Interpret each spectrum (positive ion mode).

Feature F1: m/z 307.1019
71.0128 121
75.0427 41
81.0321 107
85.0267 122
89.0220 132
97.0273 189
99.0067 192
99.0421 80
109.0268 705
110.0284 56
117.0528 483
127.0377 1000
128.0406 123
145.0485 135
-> Composition C12H19O9+; not identified further. This scan alone may not settle the call. RT 0.4 min.

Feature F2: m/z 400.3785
311.2287 32
311.2943 1000 "C20H39O2+ loss of C4H11NO"
312.2978 256
313.3023 44
400.3784 117 "precursor"
-> [M]+ of C24H50NO3; a weak lead is 2-hydroxyethyl-dimethyl-(2-octadecanoyloxyethyl)azanium, CCCCCCCCCCCCCCCCCC(=O)OCC[N+](C)(C)CCO or something close to it. RT 8.2 min.
Structure candidates for C24H50NO3 [M]+, most likely first: 2-hydroxyethyl-dimethyl-(2-octadecanoyloxyethyl)azanium, CCCCCCCCCCCCCCCCCC(=O)OCC[N+](C)(C)CCO (59%) | something else (41%)

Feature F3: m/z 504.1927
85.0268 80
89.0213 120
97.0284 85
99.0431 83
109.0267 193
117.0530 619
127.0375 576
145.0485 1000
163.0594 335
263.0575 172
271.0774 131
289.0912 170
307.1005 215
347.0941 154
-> Best ion formula, uncertain: C18H34NO15+. This spectrum alone may not be enough to confirm it. RT 0.7 min.

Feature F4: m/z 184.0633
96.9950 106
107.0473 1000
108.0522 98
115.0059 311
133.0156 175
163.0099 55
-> Reads as metal adduct ion. RT 3.7 min.

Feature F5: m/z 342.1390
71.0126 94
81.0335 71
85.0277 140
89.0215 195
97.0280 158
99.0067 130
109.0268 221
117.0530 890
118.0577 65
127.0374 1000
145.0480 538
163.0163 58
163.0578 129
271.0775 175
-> Low-mass fragments fit 85.0277 C4H5O2+, 71.0126 C3H3O2+. No confident formula. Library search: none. RT 0.4 min.

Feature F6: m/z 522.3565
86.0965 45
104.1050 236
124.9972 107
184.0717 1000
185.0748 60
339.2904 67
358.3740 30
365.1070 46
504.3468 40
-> Composition C26H53NO7P+; not identified further. This scan alone may not settle the call. RT 7.2 min.

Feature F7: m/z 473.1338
108.0426 427
124.0378 141 "C4H4N4O+•"
145.0475 91
153.0394 84 "C4H9O6+"
156.0104 266
156.0750 1000
218.0208 182
270.0962 87
286.0903 233
311.0790 361
318.0627 181
353.0907 536
354.0924 95
473.1331 709 "precursor"
-> Ion C18H25N4O9S+, likely [M+H]+ of C18H24N4O9S; structure open. Class: Benzene and substituted derivatives. RT 3.7 min.
Structure candidates for C18H24N4O9S [M+H]+, most likely first: COc1cc(NS(=O)(=O)c2ccc(NC3OC(CO)C(O)C(O)C3O)cc2)nc(OC)n1 (in silico) (18%) | something else (82%)

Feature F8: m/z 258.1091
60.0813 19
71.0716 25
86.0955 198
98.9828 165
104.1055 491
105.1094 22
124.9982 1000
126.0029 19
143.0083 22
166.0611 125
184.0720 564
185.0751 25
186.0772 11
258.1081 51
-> Best ion formula, uncertain: C8H21NO6P+. This scan alone may not settle the call. Much of the strong signal is not assigned to this ion. RT 0.2 min.

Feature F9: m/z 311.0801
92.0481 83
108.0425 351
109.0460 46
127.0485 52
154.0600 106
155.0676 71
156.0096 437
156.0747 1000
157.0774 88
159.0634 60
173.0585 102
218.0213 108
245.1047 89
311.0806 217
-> [M+H]+ of C12H14N4O4S, probably Sulfadimethoxine, COc1cc(NS(=O)(=O)c2ccc(N)cc2)nc(OC)n1. RT 4.3 min.

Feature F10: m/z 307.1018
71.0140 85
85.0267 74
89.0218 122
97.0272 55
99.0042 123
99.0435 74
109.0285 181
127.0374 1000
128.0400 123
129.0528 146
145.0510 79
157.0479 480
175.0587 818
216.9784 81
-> Best ion formula, uncertain: C12H19O9+. This scan alone may not settle the call. Much of the strong signal is not assigned to this ion. RT 0.7 min.

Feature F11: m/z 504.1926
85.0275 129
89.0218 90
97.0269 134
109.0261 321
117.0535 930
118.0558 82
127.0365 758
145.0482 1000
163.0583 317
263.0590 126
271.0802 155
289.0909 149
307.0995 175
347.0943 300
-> Candidate ion formulas, none certain: C26H29F3N3O2S+ 0.59. If right, neutral C26H28F3N3O2S, [M+H]+. Assuming C26H29F3N3O2S+: assigned ions: 145.0482 C7H10FS+, 127.0365 C4H6F3O+, 109.0261 C4H4F3+, 85.0275 C4H5O2+. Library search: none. RT 0.6 min.

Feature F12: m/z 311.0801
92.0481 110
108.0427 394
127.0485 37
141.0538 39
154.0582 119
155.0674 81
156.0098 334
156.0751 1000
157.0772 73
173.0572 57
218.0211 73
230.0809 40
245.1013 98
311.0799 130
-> Best ion formula, uncertain: C12H15N4O4S+. This scan alone may not settle the call. Much of the strong signal is not assigned to this ion. RT 4.4 min.

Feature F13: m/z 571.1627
91.0539 24 "C7H7+"
319.0777 19
335.0316 18
391.0992 344 "C17H20NaO9+"
392.1034 61
409.1094 490 "C17H22NaO10+"
410.1140 117
571.1635 1000 "precursor"
-> [M+Na]+ of C23H32O15; probably Sibiricose A6, COc1cc(C=CC(=O)OC2C(O)C(CO)OC2(CO)OC2OC(CO)C(O)C(O)C2O)cc(OC)c1O or a near isomer. RT 3.5 min.

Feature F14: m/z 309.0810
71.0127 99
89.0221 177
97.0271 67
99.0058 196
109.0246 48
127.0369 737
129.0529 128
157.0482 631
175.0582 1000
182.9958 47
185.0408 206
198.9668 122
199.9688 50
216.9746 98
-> Low-mass fragments fit 71.0127 C3H3O2+. Candidate ion formulas, none certain: C10H14N4NaO6+ 0.08. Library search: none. RT 0.8 min.

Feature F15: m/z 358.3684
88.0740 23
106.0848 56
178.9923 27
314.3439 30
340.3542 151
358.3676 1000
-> Best ion formula, uncertain: C22H48NO2+. This scan alone may not settle the call. RT 7.7 min.

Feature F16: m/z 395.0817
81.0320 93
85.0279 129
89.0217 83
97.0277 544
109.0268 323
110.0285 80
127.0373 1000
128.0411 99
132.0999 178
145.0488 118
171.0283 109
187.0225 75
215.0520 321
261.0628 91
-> Low-mass fragments fit 85.0279 C4H5O2+. No confident formula. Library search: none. RT 0.4 min.

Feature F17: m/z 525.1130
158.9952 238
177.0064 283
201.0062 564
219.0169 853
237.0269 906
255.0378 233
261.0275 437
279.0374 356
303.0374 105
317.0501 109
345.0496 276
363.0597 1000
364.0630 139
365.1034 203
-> Precursor loses C6H10O5 to 363.0597, C6H12O6 to 345.0496, C12H20O10 to 201.0062. No confident formula. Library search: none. RT 0.7 min.

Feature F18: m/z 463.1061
191.0378 99
200.0429 58
281.0645 46
301.0520 141 "C10H14NaO9+"
347.0945 68 "C12H20NaO10+"
445.0933 78 "C16H22NaO13+ loss of H2O"
463.1052 1000 "precursor"
-> Best ion formula, uncertain: C16H24NaO14+. This ion alone may not settle the call. RT 0.9 min.

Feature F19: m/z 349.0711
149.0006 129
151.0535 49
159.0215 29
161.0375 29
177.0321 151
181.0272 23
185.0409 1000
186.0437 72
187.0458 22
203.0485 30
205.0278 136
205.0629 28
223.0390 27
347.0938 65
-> No confident formula. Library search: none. RT 0.6 min.

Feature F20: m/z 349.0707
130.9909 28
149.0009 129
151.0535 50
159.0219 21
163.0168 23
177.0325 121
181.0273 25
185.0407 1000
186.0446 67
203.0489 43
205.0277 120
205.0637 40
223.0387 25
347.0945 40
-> Candidate ion formulas, none certain: C12H17N2O8S+ 0.28. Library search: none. RT 0.6 min.

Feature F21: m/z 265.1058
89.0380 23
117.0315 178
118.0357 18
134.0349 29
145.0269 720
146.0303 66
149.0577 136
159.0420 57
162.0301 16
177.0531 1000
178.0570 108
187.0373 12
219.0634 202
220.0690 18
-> Best ion formula, uncertain: C14H17O5+. This scan alone may not settle the call. RT 4.8 min.

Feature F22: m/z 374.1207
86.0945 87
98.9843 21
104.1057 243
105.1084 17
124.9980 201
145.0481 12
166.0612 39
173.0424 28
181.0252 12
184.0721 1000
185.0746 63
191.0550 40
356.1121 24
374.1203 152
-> No confident formula. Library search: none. RT 0.3 min.

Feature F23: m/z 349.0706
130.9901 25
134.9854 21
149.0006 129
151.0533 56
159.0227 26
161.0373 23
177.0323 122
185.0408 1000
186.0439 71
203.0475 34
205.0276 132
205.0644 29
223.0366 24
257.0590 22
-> Candidate ion formulas, none certain: C12H17N2O8S+ 0.45. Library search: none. RT 0.7 min.

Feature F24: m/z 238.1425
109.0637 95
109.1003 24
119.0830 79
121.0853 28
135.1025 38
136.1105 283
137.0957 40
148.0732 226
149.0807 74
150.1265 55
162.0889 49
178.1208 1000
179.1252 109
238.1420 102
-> Composition C13H20NO3+; not identified further. This scan alone may not settle the call. Much of the strong signal is not assigned to this ion. RT 5.4 min.

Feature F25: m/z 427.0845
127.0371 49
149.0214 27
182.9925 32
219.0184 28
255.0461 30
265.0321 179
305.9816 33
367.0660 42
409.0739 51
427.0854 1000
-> Precursor loses H2O to 409.0739, C6H10O5 to 265.0321. No confident formula. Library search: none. RT 0.8 min.

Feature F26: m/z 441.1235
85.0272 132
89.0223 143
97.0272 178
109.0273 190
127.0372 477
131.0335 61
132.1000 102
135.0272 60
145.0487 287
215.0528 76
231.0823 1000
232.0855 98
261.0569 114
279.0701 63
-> Low-mass fragments fit 89.0223 C3H5O3+. Candidate ion formulas, none certain: C21H21N4O5S+ 0.13. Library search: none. RT 0.4 min.

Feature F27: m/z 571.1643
91.0541 30 "C7H7+"
207.0643 34 "C11H11O4+"
247.0547 29
347.1002 29
409.1100 242 "C17H22NaO10+"
553.1620 29
571.1621 1000 "precursor"
-> [M+Na]+ of C23H32O15; a weak lead is Sibiricose A1, COc1cc(C=CC(=O)OCC2OC(OC3(CO)OC(CO)C(O)C3O)C(O)C(O)C2O)cc(OC)c1O or something close to it. RT 3.4 min.
Structure candidates for C23H32O15 [M+Na]+, most likely first: Sibiricose A1, COc1cc(C=CC(=O)OCC2OC(OC3(CO)OC(CO)C(O)C3O)C(O)C(O)C2O)cc(OC)c1O (43%) | COc1cc(C=CC(=O)OCC2OC(OC3(CO)OC(CO)C(O)C3O)C(O)C(O)C2O)cc(O)c1OC (in silico) (3%) | something else (54%)

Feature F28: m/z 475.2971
147.1171 37
251.0451 1000
252.0477 101
253.0528 32
307.1084 971 "C16H20O4P+"
308.1137 260
363.1727 814 "C20H28O4P+"
364.1755 227
365.1816 48
419.2287 77
420.2368 27
473.3302 43
-> Ion C28H44O4P+, likely [M+H]+ of C28H43O4P; structure open. This scan alone may not settle the call. RT 8.2 min.
Structure candidates for C28H43O4P [M+H]+, most likely first: bis(2,4-ditert-butylphenyl) hydrogen phosphate, CC(C)(C)c1ccc(OP(=O)(O)Oc2ccc(C(C)(C)C)cc2C(C)(C)C)c(C(C)(C)C)c1 (36%) | bis(2,6-ditert-butylphenyl) hydrogen phosphate, CC(C)(C)c1cccc(C(C)(C)C)c1OP(=O)(O)Oc1c(C(C)(C)C)cccc1C(C)(C)C (5%) | bis(4-tert-butylphenyl) 2-ethylhexyl phosphate, CCCCC(CC)COP(=O)(Oc1ccc(C(C)(C)C)cc1)Oc1ccc(C(C)(C)C)cc1 (3%) | CC(C)(C)CC(C)(C)c1ccc(OP(=O)(O)Oc2ccc(C(C)(C)CC(C)(C)C)cc2)cc1 (3%) | something else (53%)

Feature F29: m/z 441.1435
97.0259 86
108.0424 382
124.0366 91
124.0856 409
127.0375 97 "C4H5N3O2+•"
145.0480 188
156.0107 317 "C6H6NO2S+"
186.0324 254 "C6H8N3O2S+ (*S(=O)(=O)Nc1nc(C)cc(C)n1)"
204.0421 645
279.0892 82
286.0873 143
318.0600 168 "C15H12NO7+"
321.1006 110
441.1436 1000 "precursor"
-> [M+H]+ of C18H24N4O7S, probably Cc1cc(C)nc(NS(=O)(=O)c2ccc(NC3OC(CO)C(O)C(O)C3O)cc2)n1. Class: Benzene and substituted derivatives. RT 0.9 min.
Structure candidates for C18H24N4O7S [M+H]+, most likely first: Cc1cc(C)nc(NS(=O)(=O)c2ccc(NC3OC(CO)C(O)C(O)C3O)cc2)n1 (74%) | something else (26%)

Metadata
Source given for the study: food metagenome
MS platform: maXis
Setting: solid material, frozen
Method: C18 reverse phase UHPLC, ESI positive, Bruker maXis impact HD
Extract: ethanol-water (19:1)
Food category: food_source_plant
Material: Hard_candy
Data set: GFOP - Food - Beverage - Data set 1
